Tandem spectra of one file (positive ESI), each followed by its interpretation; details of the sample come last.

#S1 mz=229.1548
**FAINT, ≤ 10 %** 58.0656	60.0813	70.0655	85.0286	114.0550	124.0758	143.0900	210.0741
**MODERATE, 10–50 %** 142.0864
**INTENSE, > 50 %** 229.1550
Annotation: Tentatively Tmap, CC(C(=O)N1CCCC1C(=O)[O-])[N+](C)(C)C (C11H21N2O3, [M]+). Likely class: Carboxylic acids and derivatives. Retention 0.3 min.
Peaks: m/z 58.0656 C3H8N+ | m/z 60.0813 C3H10N+ | m/z 70.0655 C4H8N+ | m/z 85.0286 C4H5O2+ | m/z 114.0550 C5H8NO2+ | m/z 124.0758 C7H10NO+ | m/z 142.0864 C7H12NO2+ loss of C4H9NO | m/z 229.1550 C11H21N2O3+ (precursor)
Possible structures for C11H20N2O3 [M]+ (probability): Tmap, CC(C(=O)N1CCCC1C(=O)[O-])[N+](C)(C)C 69% | none of these 31%

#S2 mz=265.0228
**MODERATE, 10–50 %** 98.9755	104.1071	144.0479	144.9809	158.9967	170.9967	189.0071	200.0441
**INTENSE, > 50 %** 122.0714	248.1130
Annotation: Likely calcium adduct ion: CaC7H13O8+. A better scan would help confirm this. Retention 0.3 min.

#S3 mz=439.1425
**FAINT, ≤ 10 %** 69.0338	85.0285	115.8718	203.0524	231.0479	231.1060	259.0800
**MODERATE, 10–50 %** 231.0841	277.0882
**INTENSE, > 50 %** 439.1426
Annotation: Ion C15H28NaO13+, likely [M+Na]+ of C15H28O13; structure open. A better scan would help confirm this. Retention 0.3 min.
Peaks: m/z 69.0338 C4H5O+ | m/z 85.0285 C4H5O2+ | m/z 203.0524 C6H12NaO6+ | m/z 231.0479 C7H12NaO7+ | m/z 231.0841 C8H16NaO6+ | m/z 259.0800 C9H16NaO7+ | m/z 277.0882 C9H18NaO8+ | m/z 439.1426 C15H28NaO13+ (precursor)

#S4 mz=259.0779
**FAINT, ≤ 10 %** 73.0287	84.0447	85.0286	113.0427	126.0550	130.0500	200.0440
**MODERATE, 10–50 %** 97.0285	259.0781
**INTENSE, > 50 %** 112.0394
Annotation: Best ion formula, uncertain: C9H16NaO7+. Another ion of the same compound would help confirm this. Some main peaks are unassigned, so the spectrum may be mixed. Retention 0.4 min.

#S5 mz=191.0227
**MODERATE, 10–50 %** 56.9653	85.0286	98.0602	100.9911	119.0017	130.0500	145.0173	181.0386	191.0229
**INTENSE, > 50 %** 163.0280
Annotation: Likely calcium adduct ion: CaC5H11O5+. Retention 0.4 min.

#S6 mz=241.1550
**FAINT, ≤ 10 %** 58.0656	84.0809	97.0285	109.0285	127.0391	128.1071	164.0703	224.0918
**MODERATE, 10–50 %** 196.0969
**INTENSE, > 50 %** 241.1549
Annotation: Best ion formula, uncertain: C12H21N2O3+. Retention 0.4 min.
Peaks: m/z 58.0656 C3H8N+ | m/z 84.0809 C5H10N+ | m/z 97.0285 C5H5O2+ | m/z 109.0285 C6H5O2+ | m/z 127.0391 C6H7O3+ | m/z 128.1071 C7H14NO+ | m/z 164.0703 C9H10NO2+ loss of C3H11NO | m/z 196.0969 C10H14NO3+ loss of C2H7N | m/z 241.1549 C12H21N2O3+ (precursor)

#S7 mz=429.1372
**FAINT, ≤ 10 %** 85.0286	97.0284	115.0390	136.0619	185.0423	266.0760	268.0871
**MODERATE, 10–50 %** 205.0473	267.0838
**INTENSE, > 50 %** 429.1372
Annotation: [M+Na]+ of C17H26O11; a weak lead is COc1cc(C(O)C(O)CO)cc(OC)c1OC1OC(CO)C(O)C(O)C1O or something close to it. Retention 0.4 min.
Peaks: m/z 85.0286 C4H5O2+ | m/z 97.0284 C5H5O2+ | m/z 115.0390 C5H7O3+ | m/z 185.0423 C6H10NaO5+ | m/z 205.0473 C9H10NaO4+ | m/z 267.0838 C11H16NaO6+ | m/z 429.1372 C17H26NaO11+ (precursor)
Possible structures for C17H26O11 [M+Na]+ (probability): COc1cc(C(O)C(O)CO)cc(OC)c1OC1OC(CO)C(O)C(O)C1O 69% | none of these 31%

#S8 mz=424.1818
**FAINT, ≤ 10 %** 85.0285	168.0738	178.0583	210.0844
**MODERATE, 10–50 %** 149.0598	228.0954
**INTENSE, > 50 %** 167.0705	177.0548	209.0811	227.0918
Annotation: [M+NH4]+ of C17H26O11; a weak lead is COc1cc(C(O)C(CO)OC2OC(CO)C(O)C(O)C2O)cc(OC)c1O or something close to it. Retention 0.4 min.
Peaks: m/z 85.0285 C4H5O2+ | m/z 149.0598 C9H9O2+ | m/z 167.0705 C9H11O3+ | m/z 177.0548 C10H9O3+ | m/z 209.0811 C11H13O4+ | m/z 227.0918 C11H15O5+
Possible structures for C17H26O11 [M+NH4]+ (probability): COc1cc(C(O)C(O)CO)cc(OC)c1OC1OC(CO)C(O)C(O)C1O 15% | COc1cc(C(O)C(CO)OC2OC(CO)C(O)C(O)C2O)cc(OC)c1O 13% | COc1cc(C(OC2OC(CO)C(O)C(O)C2O)C(O)CO)cc(OC)c1O 12% | COc1cc(C(O)C(O)COC2OC(CO)C(O)C(O)C2O)cc(OC)c1O 3% | none of these 57%

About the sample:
Organism or sample type: Homo sapiens
Instrument: Q Exactive
Extract: ethanol-water (9:1)
Method: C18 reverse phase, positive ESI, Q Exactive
Material: arm skin swab
Time: day 4
